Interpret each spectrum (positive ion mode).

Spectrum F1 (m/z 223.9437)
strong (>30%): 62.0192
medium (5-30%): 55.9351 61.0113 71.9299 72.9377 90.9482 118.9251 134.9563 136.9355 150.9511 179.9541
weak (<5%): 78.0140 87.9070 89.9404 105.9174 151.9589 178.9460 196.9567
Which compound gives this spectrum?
Likely inorganic or metal-containing ion. Estimated probability 0.80. RT 0.7 min.

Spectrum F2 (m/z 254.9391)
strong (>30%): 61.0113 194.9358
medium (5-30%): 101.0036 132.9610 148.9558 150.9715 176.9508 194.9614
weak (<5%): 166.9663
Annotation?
Likely inorganic or metal-containing ion. Estimated probability 0.80. RT 0.7 min.

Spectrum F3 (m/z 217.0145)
strong (>30%): 157.0110 [C4H6NaO5+ (C2H4S lost)]
medium (5-30%): 61.0113 [C2H5S+] 217.0144 [C6H10NaO5S+ (precursor)]
weak (<5%): 139.0004 180.0270 199.0038
What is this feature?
Tentative composition C6H10NaO5S+. The call may need more than this one scan. Estimated probability 0.67. RT 0.7 min.

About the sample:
MS platform: Q Exactive HF
Preparation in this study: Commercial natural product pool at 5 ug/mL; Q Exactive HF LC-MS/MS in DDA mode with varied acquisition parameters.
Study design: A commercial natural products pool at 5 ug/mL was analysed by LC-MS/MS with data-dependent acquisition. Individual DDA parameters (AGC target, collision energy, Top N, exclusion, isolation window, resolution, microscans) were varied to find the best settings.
Dose: 5 ug/mL
Method: DDA, MS2 resolution 120K
Material: commercial natural products pool
Title: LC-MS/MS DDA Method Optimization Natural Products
